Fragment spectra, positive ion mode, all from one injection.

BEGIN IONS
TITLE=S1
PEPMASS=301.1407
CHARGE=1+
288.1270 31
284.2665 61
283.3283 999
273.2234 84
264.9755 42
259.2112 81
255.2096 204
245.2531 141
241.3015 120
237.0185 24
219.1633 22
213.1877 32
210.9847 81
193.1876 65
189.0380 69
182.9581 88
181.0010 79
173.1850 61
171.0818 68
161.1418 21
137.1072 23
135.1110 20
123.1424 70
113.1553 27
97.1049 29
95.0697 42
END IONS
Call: Tentative composition C16H22NaO4+. A better scan would help confirm this. Much of the strong signal is not assigned to this ion. RT 25.8 min.

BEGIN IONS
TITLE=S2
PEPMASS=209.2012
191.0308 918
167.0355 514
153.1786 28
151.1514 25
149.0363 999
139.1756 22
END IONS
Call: Composition C13H25N2+; not identified further. A better scan would help confirm this. Much of the strong signal is not assigned to this ion. RT 25.3 min.

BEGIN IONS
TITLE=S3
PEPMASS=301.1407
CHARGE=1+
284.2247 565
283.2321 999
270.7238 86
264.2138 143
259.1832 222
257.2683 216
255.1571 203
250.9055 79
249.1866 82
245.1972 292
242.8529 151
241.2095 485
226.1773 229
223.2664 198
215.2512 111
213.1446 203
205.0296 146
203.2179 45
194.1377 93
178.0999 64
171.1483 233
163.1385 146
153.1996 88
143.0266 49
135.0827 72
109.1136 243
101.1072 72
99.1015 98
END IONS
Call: Tentative composition C16H22NaO4+. A better scan would help confirm this. RT 25.4 min.

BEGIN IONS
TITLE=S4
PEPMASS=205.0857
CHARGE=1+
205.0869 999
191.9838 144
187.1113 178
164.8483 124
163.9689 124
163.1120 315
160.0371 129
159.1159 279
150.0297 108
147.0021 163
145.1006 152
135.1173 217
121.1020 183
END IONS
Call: Tentative composition C12H13O3+. A better scan would help confirm this. RT 26.2 min.

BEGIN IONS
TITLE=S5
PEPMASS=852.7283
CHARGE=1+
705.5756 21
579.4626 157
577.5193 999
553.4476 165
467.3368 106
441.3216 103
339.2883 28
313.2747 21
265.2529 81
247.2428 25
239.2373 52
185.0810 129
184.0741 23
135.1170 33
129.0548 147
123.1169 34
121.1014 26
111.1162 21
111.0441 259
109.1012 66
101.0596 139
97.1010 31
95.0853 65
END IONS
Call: Tentative composition C51H98NO8+. RT 25.8 min.
Assigned peaks: 95.0853: C7H11+ | 101.0596: C5H9O2+ | 109.1012: C8H13+ | 111.0441: C6H7O2+ | 129.0548: C6H9O3+ | 185.0810: C9H13O4+ | 239.2373: C16H31O+ | 265.2529: C18H33O+ | 441.3216: C25H45O6+ | 467.3368: C27H47O6+ | 553.4476: C33H61O6+ | 577.5193: C37H69O4+ | 579.4626: C35H63O6+

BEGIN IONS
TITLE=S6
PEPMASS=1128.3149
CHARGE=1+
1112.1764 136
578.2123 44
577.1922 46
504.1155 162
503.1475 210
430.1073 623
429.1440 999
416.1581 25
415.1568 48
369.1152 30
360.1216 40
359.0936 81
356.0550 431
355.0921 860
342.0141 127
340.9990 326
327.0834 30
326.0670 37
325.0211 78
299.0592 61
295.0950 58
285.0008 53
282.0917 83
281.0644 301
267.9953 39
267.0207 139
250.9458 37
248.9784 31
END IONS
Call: Likely siloxane background ion. A better scan would help confirm this. RT 25.6 min.

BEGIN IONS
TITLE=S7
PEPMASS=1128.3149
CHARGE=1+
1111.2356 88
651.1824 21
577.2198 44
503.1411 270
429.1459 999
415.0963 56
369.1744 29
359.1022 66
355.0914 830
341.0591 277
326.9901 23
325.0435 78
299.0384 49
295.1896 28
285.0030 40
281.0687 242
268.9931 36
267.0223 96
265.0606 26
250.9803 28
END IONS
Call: Likely siloxane background ion. A better scan would help confirm this. RT 25.6 min.

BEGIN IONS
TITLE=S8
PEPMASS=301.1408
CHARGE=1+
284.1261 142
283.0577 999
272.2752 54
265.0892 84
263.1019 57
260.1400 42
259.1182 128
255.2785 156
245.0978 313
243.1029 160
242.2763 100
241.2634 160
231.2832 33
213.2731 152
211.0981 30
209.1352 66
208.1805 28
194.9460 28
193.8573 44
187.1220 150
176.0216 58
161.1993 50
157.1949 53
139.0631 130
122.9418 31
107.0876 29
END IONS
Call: Composition C16H22NaO4+; not identified further. This ion alone may not settle the call. RT 26.0 min.

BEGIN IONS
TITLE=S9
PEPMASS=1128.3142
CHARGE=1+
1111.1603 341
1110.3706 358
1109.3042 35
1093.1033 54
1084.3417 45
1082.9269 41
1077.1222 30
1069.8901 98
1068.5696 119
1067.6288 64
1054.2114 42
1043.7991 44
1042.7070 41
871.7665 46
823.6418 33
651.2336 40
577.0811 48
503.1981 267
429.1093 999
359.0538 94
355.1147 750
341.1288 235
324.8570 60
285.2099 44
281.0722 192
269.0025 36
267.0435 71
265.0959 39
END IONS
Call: Likely siloxane background ion. A better scan would help confirm this. RT 25.8 min.

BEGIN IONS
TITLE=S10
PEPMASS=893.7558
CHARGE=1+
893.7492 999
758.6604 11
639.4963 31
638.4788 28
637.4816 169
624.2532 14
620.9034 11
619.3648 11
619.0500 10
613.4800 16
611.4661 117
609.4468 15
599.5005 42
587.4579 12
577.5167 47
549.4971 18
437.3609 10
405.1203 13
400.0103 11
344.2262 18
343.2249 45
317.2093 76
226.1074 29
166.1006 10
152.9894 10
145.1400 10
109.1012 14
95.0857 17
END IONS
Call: Low-mass fragments fit 109.1012 C8H13+, 95.0857 C7H11+. RT 25.9 min.

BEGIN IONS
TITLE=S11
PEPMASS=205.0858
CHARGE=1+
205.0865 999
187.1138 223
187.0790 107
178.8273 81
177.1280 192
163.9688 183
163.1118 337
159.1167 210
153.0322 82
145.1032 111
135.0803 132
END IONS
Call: Tentative composition C12H13O3+. A better scan would help confirm this. RT 25.7 min.

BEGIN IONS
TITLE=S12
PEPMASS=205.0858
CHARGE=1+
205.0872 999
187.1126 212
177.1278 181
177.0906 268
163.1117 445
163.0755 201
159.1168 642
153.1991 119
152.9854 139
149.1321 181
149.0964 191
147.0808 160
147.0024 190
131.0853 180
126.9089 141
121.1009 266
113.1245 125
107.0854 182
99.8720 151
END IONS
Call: Tentative composition C12H13O3+. A better scan would help confirm this. RT 25.8 min.

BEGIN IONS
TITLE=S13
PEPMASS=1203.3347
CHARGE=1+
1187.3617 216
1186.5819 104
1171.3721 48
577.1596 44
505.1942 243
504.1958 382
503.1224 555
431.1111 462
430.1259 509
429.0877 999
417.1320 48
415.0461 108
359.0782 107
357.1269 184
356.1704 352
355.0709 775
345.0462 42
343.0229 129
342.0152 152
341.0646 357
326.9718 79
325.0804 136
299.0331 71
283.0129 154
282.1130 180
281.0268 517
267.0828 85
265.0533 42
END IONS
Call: Likely siloxane background ion. A better scan would help confirm this. RT 25.9 min.

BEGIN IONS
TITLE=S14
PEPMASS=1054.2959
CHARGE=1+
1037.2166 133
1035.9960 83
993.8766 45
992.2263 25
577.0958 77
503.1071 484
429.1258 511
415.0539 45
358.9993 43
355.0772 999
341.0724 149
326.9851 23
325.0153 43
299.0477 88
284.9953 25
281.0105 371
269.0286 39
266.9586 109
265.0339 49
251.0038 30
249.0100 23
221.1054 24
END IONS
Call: Likely siloxane background ion. A better scan would help confirm this. RT 25.4 min.

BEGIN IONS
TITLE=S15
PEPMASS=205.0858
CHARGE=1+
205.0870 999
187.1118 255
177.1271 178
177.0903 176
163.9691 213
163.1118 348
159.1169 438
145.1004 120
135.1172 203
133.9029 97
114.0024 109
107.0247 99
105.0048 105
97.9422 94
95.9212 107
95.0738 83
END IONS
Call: Tentative composition C12H13O3+. A better scan would help confirm this. RT 25.4 min.

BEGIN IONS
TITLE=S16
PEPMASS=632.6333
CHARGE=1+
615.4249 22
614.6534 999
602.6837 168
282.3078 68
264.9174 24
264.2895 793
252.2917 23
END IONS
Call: Composition C42H82NO2+; not identified further. A better scan would help confirm this. Much of the strong signal is not assigned to this ion. RT 25.5 min.

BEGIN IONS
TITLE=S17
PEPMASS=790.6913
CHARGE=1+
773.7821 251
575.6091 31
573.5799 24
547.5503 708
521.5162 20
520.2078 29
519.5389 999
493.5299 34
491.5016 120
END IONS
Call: Tentative composition C49H92NO6+. A better scan would help confirm this. RT 26.1 min.

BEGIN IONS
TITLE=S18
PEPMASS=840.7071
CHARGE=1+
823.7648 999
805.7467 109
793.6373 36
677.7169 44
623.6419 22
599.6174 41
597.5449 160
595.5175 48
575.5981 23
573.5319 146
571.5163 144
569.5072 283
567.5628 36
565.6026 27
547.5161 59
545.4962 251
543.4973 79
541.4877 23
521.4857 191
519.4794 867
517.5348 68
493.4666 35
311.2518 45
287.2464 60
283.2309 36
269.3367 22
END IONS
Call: Tentative composition C53H94NO6+. RT 26.2 min.

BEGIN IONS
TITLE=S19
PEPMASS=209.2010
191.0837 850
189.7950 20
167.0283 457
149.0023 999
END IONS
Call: Composition C13H25N2+; not identified further. A better scan would help confirm this. Much of the strong signal is not assigned to this ion. RT 25.5 min.

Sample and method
Source: Homo sapiens
MS platform: LTQ Orbitrap Velos
Time: 8 h
Material: hepatocarcinoma cell line cells
Treatment: mock infection (no virus)
Extract: chloroform/methanol lipid phase (MPLEx)
Method: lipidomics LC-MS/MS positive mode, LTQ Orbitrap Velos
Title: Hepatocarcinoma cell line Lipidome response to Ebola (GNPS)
